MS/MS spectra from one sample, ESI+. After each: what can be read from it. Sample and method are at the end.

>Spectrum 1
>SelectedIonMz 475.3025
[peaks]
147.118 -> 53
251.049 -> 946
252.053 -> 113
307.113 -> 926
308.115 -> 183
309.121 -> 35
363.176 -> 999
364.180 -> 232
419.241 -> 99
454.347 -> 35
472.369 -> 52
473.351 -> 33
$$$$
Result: Peaks explained: 419.241 C24H36O4P+, 363.176 C20H28O4P+, 307.113 C16H20O4P+. Ion C28H44O4P+, likely [M+H]+ of C28H43O4P; structure open. Class: Organic phosphoric acids and derivatives. Confidence 0.90. RT 8.2 min.
Structure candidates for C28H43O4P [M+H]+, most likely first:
- bis(2,4-ditert-butylphenyl) hydrogen phosphate, CC(C)(C)c1ccc(OP(=O)(O)Oc2ccc(C(C)(C)C)cc2C(C)(C)C)c(C(C)(C)C)c1: 30%
- bis(2,6-ditert-butylphenyl) hydrogen phosphate, CC(C)(C)c1cccc(C(C)(C)C)c1OP(=O)(O)Oc1c(C(C)(C)C)cccc1C(C)(C)C: 7%
- CC(C)(C)CC(C)(C)c1ccc(OP(=O)(O)Oc2ccc(C(C)(C)CC(C)(C)C)cc2)cc1: 4%
- bis(3,5-ditert-butylphenyl) hydrogen phosphate, CC(C)(C)c1cc(OP(=O)(O)Oc2cc(C(C)(C)C)cc(C(C)(C)C)c2)cc(C(C)(C)C)c1: 3%
- something else: 56%

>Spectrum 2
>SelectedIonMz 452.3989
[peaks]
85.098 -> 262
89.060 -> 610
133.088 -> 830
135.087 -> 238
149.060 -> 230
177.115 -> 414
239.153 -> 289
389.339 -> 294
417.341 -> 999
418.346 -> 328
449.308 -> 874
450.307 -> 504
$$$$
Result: Tentative composition C24H54NO6+. This scan alone may not settle the call. Much of the strong signal is not assigned to this ion. RT 8.2 min.

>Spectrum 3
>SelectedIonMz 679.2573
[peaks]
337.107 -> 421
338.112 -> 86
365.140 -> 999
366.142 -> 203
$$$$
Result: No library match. Candidate ion formulas, none certain: C33H43O15+ 0.27; C31H44NaO15+ 0.09; C28H43N2O17+ 0.09. RT 8.2 min.

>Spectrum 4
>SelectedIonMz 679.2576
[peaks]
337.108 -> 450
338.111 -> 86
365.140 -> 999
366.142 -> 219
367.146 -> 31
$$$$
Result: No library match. Candidate ion formulas, none certain: C33H43O15+ 0.27; C31H44NaO15+ 0.08. RT 8.2 min.

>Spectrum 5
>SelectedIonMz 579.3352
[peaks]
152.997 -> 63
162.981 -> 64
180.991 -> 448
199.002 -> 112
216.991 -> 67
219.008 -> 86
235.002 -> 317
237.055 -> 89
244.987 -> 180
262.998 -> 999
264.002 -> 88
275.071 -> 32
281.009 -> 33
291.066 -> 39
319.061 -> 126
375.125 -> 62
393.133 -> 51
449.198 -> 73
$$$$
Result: Tentative composition C28H52O10P+. This scan alone may not settle the call. RT 8.2 min.

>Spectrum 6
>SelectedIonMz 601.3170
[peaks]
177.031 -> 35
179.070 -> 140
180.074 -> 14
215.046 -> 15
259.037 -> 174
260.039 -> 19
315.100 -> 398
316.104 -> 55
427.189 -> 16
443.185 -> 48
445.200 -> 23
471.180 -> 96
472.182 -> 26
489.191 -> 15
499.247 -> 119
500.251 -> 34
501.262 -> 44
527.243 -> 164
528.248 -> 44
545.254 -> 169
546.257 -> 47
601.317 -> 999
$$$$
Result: Ion C28H51NaO10P+, likely [M+Na]+ of C28H51O10P; structure open. This scan alone may not settle the call. Confidence 0.77. RT 8.3 min.

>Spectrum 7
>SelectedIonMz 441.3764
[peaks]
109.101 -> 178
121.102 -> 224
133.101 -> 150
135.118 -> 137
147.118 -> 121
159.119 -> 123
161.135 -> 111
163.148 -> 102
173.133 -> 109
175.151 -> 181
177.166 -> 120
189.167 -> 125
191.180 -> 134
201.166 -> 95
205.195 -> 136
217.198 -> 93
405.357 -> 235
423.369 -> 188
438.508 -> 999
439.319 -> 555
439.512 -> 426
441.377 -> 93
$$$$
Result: Composition C30H49O2+; not identified further. This scan alone may not settle the call. RT 8.4 min.

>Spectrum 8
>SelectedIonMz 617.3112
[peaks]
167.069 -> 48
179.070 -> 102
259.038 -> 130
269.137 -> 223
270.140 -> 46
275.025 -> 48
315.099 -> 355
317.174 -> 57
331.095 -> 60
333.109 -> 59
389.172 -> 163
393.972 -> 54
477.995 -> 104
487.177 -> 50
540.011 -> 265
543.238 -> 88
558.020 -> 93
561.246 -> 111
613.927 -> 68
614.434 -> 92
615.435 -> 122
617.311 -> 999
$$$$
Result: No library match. No formula scored well. Mass differences fit C4H8 to 561.246. RT 8.4 min.

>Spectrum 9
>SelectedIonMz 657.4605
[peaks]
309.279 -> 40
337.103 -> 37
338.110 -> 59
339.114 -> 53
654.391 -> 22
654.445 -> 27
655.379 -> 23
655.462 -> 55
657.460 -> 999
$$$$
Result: Tentative composition C34H66NaO10+. This scan alone may not settle the call. RT 8.5 min.

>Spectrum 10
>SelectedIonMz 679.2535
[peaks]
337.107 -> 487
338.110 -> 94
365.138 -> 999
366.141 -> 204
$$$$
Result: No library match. Candidate ion formulas, none certain: C40H39O10+ 0.12. RT 8.7 min.

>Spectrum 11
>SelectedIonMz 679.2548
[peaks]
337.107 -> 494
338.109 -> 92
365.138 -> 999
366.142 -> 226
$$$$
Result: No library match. Candidate ion formulas, none certain: C40H39O10+ 0.18. RT 8.7 min.

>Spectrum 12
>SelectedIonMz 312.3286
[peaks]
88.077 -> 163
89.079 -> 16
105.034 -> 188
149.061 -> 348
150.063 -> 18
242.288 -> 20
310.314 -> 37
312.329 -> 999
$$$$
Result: Composition C20H42NO+; not identified further. This scan alone may not settle the call. RT 8.9 min.

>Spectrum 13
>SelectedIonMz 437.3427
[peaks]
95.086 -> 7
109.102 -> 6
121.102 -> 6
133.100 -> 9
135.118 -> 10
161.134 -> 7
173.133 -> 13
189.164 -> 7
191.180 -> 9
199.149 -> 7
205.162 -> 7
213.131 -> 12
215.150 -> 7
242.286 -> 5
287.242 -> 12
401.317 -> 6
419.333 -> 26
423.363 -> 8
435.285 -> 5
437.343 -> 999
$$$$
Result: Tentative composition C30H45O2+. Confidence 0.74. RT 8.9 min.

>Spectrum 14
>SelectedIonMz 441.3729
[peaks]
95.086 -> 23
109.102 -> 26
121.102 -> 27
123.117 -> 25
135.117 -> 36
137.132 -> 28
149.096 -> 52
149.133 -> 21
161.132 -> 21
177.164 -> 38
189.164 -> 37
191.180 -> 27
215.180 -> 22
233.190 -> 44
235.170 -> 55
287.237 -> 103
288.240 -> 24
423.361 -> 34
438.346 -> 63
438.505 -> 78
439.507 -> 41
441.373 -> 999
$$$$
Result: [M+H]+ of C30H48O2, probably 11-oxo-alpha-amyrin, CC1CCC2(C)CCC3(C)C(=CC(=O)C4C5(C)CCC(O)C(C)(C)C5CCC43C)C2C1C. Class: Prenol lipids. Confidence 0.71. RT 8.9 min.
Structure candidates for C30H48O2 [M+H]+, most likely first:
- 11-oxo-alpha-amyrin, CC1CCC2(C)CCC3(C)C(=CC(=O)C4C5(C)CCC(O)C(C)(C)C5CCC43C)C2C1C: 71%
- 11-oxo-beta-amyrin, CC1(C)CCC2(C)CCC3(C)C(=CC(=O)C4C5(C)CCC(O)C(C)(C)C5CCC43C)C2C1: 16%
- something else: 13%

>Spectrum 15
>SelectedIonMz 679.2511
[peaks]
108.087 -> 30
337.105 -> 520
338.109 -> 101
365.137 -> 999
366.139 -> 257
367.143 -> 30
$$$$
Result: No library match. Candidate ion formulas, none certain: C40H39O10+ 0.11. RT 9.0 min.

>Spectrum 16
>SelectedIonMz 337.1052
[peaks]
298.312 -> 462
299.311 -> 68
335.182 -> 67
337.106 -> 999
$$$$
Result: Tentative composition C18H18NaO5+. This scan alone may not settle the call. RT 9.1 min.

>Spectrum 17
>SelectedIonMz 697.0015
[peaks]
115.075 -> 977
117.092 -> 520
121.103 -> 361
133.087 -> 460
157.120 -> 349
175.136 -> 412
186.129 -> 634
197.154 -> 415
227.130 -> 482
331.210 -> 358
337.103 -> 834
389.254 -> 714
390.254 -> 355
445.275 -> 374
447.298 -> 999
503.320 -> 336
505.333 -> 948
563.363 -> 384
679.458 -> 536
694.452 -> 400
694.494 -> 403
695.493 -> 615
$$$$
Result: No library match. No formula scored well. By mass alone: 121.103 C9H13+. RT 9.1 min.

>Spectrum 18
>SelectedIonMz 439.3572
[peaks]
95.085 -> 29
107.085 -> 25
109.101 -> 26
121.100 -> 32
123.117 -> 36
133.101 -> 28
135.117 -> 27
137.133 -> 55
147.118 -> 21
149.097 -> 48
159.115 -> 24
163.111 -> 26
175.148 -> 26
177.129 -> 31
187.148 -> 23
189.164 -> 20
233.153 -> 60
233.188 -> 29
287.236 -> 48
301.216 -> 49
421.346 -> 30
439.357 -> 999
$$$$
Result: Composition C30H47O2+; not identified further. This scan alone may not settle the call. Confidence 0.95. RT 9.1 min.

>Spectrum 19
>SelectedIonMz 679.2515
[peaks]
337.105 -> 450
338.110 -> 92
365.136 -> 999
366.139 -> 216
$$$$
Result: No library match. Candidate ion formulas, none certain: C40H39O10+ 0.12. RT 9.2 min.

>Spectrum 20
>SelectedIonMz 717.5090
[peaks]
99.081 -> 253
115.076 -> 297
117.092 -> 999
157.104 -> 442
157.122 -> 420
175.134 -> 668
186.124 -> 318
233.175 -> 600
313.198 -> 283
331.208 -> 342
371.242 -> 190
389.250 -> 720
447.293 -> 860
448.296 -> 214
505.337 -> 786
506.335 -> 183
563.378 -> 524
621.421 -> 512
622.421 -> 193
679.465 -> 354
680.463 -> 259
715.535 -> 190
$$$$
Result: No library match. Candidate ion formulas, none certain: C39H74O9P+ 0.34; C46H69O6+ 0.15. RT 9.2 min.

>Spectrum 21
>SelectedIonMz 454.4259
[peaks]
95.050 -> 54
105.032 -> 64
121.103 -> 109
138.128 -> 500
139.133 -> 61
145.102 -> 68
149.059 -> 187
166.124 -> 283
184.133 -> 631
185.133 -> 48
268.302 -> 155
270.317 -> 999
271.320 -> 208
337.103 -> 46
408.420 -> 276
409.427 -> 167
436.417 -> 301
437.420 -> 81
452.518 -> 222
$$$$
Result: [M+H]+ of C28H55NO3; a weak lead is 10-(octadecylamino)-10-oxodecanoic acid, CCCCCCCCCCCCCCCCCCNC(=O)CCCCCCCCC(=O)O or something close to it. Class: Fatty Acyls. Confidence 0.67. RT 9.2 min.
Structure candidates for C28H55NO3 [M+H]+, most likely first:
- 10-(octadecylamino)-10-oxodecanoic acid, CCCCCCCCCCCCCCCCCCNC(=O)CCCCCCCCC(=O)O: 67%
- something else: 33%

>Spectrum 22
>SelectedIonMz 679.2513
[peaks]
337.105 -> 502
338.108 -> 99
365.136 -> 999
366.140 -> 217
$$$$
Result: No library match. Candidate ion formulas, none certain: C40H39O10+ 0.12. RT 9.3 min.

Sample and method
Source: Homo sapiens
MS platform: maXis
Preparation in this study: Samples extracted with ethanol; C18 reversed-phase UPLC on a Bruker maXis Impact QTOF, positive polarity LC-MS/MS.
Method: C18 RP-UPLC maXis Impact positive mode
Material: oral cavity swab
Clinical group: healthy late preterm infant
